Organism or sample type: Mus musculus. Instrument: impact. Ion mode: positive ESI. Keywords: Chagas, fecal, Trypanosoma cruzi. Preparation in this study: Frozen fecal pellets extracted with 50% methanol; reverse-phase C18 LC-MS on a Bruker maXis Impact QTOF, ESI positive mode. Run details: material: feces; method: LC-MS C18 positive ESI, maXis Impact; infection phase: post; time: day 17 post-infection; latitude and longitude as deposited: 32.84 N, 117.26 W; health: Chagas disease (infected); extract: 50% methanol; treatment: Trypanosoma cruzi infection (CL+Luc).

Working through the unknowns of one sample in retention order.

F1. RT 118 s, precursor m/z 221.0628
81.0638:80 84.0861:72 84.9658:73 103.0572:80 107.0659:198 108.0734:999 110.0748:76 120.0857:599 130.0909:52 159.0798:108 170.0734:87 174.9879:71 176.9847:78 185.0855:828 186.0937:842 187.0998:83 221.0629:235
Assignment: Ion formula probably C9H15Cl2N2+. This scan alone may not settle the call.

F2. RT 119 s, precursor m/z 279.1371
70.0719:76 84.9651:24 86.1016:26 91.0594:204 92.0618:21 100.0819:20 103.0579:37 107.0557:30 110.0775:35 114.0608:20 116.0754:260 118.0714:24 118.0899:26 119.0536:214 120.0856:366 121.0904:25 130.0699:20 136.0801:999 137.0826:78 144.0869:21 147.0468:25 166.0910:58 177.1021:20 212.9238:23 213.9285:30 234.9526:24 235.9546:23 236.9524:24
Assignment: Ion formula probably C14H19N2O4+. This scan alone may not settle the call. Much of the strong signal is not assigned to this ion.

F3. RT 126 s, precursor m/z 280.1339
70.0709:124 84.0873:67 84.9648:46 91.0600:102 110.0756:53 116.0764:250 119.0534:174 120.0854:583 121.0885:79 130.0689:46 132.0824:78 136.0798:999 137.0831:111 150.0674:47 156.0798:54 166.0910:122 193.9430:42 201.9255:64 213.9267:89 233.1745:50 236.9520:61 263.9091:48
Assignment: Ranked ion formulas (unconfirmed): C10H22N3O4S+ 0.13.

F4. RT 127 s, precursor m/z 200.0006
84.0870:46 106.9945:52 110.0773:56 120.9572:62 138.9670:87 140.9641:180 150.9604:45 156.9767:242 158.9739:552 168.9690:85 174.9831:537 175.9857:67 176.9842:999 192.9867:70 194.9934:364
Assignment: Reads as inorganic or metal-containing ion.

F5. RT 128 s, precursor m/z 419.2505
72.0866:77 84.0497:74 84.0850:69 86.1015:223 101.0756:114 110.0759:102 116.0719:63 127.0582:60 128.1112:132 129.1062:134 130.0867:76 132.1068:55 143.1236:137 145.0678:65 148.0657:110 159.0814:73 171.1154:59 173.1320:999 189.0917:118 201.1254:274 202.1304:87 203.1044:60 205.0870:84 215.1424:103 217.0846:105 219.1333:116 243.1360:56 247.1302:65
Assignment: Ion formula probably C18H35N4O7+. This scan alone may not settle the call.

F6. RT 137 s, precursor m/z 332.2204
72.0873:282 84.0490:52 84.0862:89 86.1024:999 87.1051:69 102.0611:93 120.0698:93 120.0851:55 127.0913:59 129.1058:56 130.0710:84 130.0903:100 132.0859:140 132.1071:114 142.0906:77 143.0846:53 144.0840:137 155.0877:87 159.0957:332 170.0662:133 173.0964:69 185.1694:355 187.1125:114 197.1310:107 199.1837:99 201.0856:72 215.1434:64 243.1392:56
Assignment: Composition C15H30N3O5+; not identified further. This scan alone may not settle the call. Much of the strong signal is not assigned to this ion.

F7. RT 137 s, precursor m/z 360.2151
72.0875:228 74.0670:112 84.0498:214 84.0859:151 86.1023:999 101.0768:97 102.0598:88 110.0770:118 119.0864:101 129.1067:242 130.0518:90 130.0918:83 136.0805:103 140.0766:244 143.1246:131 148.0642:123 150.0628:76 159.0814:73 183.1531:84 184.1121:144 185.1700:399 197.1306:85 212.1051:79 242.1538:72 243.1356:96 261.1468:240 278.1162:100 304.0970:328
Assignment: Composition C16H30N3O6+; not identified further. This scan alone may not settle the call. Much of the strong signal is not assigned to this ion.

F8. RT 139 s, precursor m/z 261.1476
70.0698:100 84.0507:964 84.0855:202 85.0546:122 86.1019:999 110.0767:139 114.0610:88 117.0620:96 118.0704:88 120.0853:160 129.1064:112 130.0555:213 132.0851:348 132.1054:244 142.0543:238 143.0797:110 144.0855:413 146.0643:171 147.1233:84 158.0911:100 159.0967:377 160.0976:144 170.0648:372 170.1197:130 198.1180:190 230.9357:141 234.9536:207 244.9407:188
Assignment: Ion formula probably C11H21N2O5+. This spectrum alone may not be enough to confirm it. Much of the strong signal is not assigned to this ion.
